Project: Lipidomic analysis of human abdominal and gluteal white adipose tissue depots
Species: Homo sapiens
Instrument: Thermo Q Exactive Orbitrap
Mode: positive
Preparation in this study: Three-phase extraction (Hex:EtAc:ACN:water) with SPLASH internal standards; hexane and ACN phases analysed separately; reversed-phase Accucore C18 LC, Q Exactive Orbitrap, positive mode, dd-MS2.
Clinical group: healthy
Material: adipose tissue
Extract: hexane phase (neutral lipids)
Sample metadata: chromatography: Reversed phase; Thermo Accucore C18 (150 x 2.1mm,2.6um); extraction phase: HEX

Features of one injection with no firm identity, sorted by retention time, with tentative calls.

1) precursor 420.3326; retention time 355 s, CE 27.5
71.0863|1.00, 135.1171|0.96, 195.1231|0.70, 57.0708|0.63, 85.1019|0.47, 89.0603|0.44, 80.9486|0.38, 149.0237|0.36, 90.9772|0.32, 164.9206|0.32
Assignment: Best ion formula, uncertain: C22H46NO6+. Confidence 0.62. The spectrum may be mixed.
Fragment ions: 57.0708 = C4H9+; 71.0863 = C5H11+; 85.1019 = C6H13+; 195.1231 = C8H19O5+

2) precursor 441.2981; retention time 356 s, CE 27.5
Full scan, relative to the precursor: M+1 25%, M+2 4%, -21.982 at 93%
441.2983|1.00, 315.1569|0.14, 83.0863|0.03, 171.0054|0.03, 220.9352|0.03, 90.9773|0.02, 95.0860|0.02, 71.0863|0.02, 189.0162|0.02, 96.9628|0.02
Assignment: Composition C26H42NaO4+; not identified further.

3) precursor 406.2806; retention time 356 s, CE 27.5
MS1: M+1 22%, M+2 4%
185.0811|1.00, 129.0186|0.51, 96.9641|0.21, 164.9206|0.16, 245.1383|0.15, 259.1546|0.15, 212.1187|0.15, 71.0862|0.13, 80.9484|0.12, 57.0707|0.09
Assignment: Tentatively CCCCCCOC(=O)C(O)(CC(=O)OCCCC)CC(=O)OCCCC or a related isomer (C20H36O7, [M+NH4]+). Likely class: Carboxylic acids and derivatives. Confidence 0.52.
Possible structures for C20H36O7 [M+NH4]+ (probability): CCCCCCOC(=O)C(O)(CC(=O)OCCCC)CC(=O)OCCCC, p=0.41; CCCCCCOC(=O)CC(O)(CC(=O)OCCCC)C(=O)OCCCC (in silico), p=0.07; something else, p=0.52
Fragment ions: 57.0707 = C4H9+; 71.0862 = C5H11+; 129.0186 = C5H5O4+; 185.0811 = C9H13O4+; 259.1546 = C13H23O5+

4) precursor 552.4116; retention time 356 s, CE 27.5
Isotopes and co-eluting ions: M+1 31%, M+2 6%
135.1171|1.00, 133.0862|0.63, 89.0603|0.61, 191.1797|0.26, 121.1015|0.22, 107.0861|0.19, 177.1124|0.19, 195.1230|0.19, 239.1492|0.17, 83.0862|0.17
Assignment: Best ion formula, uncertain: C28H58NO9+. Confidence 0.64.
Fragment ions: 83.0862 = C6H11+; 89.0603 = C4H9O2+; 107.0861 = C8H11+; 133.0862 = C6H13O3+; 177.1124 = C8H17O4+; 191.1797 = C14H23+; 195.1230 = C8H19O5+; 239.1492 = C10H23O6+

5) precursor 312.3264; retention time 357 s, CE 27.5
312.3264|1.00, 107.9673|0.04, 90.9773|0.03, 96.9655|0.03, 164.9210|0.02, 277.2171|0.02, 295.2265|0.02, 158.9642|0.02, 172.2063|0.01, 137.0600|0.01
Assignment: Best ion formula, uncertain: C20H42NO+. The call may need more than this one scan. The spectrum may be mixed.

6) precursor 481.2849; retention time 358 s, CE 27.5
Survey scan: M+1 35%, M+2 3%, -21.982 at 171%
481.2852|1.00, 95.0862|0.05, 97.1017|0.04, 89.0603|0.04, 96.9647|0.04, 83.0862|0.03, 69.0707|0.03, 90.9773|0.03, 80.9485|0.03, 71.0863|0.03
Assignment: Best ion formula, uncertain: C28H43NaO3P+. This ion alone may not settle the call.

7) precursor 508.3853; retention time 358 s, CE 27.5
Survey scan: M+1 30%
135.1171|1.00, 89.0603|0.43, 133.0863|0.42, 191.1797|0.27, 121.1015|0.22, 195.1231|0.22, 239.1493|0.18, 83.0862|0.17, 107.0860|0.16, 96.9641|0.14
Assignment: Ion C26H54NO8+, likely [M+NH4]+ of C26H50O8; structure open. Confidence 0.78.
Fragment ions: 83.0862 = C6H11+; 89.0603 = C4H9O2+; 107.0860 = C8H11+; 133.0863 = C6H13O3+; 191.1797 = C14H23+; 195.1231 = C8H19O5+; 239.1493 = C10H23O6+

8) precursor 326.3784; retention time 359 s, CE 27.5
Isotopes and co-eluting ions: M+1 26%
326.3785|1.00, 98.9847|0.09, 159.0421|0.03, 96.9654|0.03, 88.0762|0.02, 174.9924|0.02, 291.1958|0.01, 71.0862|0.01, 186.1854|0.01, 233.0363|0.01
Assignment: Best ion formula, uncertain: C22H48N+.
